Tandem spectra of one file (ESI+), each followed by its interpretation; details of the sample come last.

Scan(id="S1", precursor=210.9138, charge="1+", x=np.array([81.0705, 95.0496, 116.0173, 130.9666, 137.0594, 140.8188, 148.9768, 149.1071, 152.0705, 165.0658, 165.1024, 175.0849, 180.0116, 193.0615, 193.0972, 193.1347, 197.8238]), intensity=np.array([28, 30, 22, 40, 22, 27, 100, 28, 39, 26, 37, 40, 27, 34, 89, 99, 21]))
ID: No annotation. Observed at 53 s.

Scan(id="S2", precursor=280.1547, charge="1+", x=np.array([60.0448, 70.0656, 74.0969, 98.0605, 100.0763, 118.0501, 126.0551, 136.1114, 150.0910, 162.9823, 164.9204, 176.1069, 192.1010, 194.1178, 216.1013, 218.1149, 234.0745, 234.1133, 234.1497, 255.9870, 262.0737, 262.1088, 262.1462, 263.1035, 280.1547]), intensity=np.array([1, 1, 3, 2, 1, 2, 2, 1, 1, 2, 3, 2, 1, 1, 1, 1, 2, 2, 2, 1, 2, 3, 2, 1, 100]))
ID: Losses from the precursor: H2O to 262.1462, CH2O2 to 234.1497, C2H6O to 234.1133. Best ion formula, uncertain: C15H22NO4+. This scan alone may not settle the call. Observed at 55 s.

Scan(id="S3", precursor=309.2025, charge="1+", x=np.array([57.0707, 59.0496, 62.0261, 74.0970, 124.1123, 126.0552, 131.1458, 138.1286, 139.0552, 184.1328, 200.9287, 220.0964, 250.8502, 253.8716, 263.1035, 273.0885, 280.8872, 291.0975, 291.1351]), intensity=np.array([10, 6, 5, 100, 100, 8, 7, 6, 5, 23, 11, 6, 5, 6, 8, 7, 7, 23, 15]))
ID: Small ions: 74.0970 C4H12N+, 59.0496 C3H7O+. Observed at 52 s.

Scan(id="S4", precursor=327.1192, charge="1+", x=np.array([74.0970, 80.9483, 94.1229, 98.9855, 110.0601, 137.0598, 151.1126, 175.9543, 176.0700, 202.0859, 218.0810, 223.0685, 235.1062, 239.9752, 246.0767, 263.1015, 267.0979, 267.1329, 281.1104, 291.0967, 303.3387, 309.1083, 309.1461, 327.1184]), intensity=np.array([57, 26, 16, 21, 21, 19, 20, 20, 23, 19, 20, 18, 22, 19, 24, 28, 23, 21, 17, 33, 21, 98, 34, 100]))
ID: Losses from the precursor: C2H4O2 to 267.0979. Best ion formula, uncertain: C14H19N2O7+. This scan alone may not settle the call. (p = 0.84). Observed at 57 s.
Chance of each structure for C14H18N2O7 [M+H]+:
Humilixanthin, O=C(O)C1=CC(=CC=NC(CCCO)C(=O)O)CC(C(=O)O)N1 (0.13)
other (0.87)

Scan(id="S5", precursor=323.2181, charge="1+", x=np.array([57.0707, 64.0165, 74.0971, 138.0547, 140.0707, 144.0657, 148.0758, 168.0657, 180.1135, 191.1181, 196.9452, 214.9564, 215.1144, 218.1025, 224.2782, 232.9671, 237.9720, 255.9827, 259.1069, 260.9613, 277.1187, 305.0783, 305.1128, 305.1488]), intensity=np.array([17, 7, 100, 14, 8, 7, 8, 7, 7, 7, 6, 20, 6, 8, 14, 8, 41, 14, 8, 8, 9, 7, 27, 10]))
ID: Small ions: 74.0971 C4H12N+. Observed at 53 s.

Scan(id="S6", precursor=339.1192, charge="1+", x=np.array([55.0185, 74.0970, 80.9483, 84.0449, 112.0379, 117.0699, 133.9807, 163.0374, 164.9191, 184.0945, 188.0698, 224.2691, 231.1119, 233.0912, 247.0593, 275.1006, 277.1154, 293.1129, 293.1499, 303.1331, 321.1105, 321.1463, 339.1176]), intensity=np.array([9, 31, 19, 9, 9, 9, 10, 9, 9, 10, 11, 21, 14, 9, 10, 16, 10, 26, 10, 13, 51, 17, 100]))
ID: Losses from the precursor: H2O to 321.1105. Small ions: 117.0699 C9H9+, 84.0449 C4H6NO+, 74.0970 C4H12N+. Observed at 56 s.

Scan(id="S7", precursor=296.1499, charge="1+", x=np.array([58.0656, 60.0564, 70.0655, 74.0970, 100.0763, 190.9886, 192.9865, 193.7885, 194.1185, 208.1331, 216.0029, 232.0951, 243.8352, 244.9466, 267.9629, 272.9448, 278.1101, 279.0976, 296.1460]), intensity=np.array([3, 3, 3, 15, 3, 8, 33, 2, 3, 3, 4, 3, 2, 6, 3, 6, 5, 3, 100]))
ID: Small ions: 100.0763 C5H10NO+, 74.0970 C4H12N+, 58.0656 C3H8N+. Observed at 55 s.

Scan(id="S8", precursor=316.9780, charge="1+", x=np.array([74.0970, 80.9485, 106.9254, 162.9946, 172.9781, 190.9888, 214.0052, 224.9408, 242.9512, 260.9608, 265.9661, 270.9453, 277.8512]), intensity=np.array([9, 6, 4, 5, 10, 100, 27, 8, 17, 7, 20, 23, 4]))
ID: Reads as inorganic or metal-containing ion. (p = 0.80). Observed at 57 s.

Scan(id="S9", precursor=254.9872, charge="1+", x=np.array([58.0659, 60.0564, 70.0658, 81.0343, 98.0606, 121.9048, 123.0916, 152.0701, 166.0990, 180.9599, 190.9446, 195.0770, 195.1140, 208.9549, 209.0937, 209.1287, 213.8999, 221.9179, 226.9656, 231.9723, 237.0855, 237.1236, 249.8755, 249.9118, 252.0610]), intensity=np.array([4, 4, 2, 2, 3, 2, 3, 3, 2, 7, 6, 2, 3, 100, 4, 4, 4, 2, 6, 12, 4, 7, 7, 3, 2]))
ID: Reads as inorganic or metal-containing ion. (p = 0.80). Observed at 54 s.

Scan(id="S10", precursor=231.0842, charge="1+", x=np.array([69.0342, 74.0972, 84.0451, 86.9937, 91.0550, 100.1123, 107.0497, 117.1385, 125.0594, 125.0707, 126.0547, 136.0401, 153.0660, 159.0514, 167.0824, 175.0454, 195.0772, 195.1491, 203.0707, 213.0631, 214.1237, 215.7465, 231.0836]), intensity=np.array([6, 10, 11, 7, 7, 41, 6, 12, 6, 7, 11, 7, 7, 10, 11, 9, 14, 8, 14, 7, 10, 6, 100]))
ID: Best ion formula, uncertain: C8H16NaO6+. This spectrum alone may not be enough to confirm it. Observed at 55 s.

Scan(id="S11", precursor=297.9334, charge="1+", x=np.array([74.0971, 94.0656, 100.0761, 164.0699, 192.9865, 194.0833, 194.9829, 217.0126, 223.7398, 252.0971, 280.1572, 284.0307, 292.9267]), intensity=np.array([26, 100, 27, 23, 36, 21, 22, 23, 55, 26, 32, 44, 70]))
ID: Reads as inorganic or metal-containing ion. This scan alone may not settle the call. (p = 0.72). Observed at 52 s.

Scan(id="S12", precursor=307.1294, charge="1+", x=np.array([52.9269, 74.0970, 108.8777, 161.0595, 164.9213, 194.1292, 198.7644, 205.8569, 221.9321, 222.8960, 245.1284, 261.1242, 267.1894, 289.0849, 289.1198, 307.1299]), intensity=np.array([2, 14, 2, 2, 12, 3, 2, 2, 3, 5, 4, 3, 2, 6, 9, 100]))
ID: Losses from the precursor: H2O to 289.1198, CH2O2 to 261.1242. Best ion formula, uncertain: C15H19N2O5+. This scan alone may not settle the call. Observed at 55 s.

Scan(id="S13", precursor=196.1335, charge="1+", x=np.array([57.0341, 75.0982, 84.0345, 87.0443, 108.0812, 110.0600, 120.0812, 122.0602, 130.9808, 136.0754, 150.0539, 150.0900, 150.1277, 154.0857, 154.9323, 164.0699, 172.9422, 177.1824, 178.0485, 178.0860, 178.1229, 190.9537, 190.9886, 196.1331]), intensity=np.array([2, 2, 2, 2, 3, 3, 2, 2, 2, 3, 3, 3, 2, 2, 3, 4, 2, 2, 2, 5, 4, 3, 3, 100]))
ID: Losses from the precursor: H2O to 178.1229, CH2O2 to 150.1277. Best ion formula, uncertain: C11H18NO2+. Observed at 56 s.

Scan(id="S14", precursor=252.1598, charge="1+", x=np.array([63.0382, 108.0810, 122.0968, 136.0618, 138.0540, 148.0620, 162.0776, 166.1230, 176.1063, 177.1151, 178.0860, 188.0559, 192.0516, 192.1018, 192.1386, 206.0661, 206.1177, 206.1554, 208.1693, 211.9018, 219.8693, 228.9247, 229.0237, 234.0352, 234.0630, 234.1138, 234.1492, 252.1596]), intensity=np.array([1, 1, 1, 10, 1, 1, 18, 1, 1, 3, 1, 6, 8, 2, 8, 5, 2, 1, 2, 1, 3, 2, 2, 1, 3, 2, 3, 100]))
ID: Losses from the precursor: H2O to 234.1492, C2H4O2 to 192.1386. The ion is C14H22NO3+. This scan alone may not settle the call. Observed at 51 s.

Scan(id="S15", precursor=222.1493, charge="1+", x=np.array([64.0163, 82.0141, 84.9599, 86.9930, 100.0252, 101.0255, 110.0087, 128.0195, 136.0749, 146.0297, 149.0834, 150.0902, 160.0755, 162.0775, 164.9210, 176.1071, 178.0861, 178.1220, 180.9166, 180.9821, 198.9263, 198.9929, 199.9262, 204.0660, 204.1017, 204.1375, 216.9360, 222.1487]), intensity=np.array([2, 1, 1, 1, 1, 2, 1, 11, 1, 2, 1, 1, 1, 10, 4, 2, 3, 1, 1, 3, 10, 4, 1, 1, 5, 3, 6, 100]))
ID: Losses from the precursor: C2H6O to 176.1071. Observed at 54 s.

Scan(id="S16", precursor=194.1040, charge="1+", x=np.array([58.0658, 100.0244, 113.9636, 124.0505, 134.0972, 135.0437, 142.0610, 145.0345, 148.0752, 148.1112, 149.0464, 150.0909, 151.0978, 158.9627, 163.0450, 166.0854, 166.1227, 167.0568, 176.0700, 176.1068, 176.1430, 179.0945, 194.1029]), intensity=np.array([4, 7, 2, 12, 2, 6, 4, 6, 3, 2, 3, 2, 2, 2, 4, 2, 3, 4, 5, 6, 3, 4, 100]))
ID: Losses from the precursor: HNCO to 151.0978, C2H7N to 149.0464. Best ion formula, uncertain: C8H12N5O+. This spectrum alone may not be enough to confirm it. Observed at 57 s.

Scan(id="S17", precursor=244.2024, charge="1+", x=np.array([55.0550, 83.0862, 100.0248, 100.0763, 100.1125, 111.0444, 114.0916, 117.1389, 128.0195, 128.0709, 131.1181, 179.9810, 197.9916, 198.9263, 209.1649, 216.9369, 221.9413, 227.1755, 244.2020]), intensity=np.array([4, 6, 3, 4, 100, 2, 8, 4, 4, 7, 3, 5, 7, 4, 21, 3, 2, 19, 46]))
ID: Losses from the precursor: NH3 to 227.1755, H2O + NH3 to 209.1649. C12H26N3O2+; most likely C12H25N3O2 as [M+H]+. No structure assigned. (p = 0.87). Observed at 53 s.
Chance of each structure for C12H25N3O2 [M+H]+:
N'-(6-aminohexyl)hexanediamide, NCCCCCCNC(=O)CCCCC(N)=O (0.27)
other (0.73)

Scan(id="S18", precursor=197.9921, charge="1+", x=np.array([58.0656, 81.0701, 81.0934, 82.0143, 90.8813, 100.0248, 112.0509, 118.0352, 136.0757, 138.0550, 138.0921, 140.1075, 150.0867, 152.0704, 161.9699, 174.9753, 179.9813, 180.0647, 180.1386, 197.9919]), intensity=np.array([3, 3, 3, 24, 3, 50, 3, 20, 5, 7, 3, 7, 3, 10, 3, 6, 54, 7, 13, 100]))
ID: Losses from the precursor: H2O to 179.9813, SO3 to 118.0352. Observed at 53 s.

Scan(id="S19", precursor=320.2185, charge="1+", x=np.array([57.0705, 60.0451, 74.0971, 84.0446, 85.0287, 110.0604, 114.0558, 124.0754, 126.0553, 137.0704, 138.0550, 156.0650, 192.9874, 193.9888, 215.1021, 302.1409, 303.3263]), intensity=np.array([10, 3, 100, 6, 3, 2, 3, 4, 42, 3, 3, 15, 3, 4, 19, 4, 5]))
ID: Small ions: 126.0553 C6H8NO2+, 74.0971 C4H12N+, 57.0705 C4H9+. Observed at 55 s.

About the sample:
Source given for the study: environmental samples
MS platform: Q Exactive
Sample: material: seawater dissolved organic matter (PPL extract); method: LC-MS/MS positive mode, Q Exactive; setting: CTD cast seawater
Project: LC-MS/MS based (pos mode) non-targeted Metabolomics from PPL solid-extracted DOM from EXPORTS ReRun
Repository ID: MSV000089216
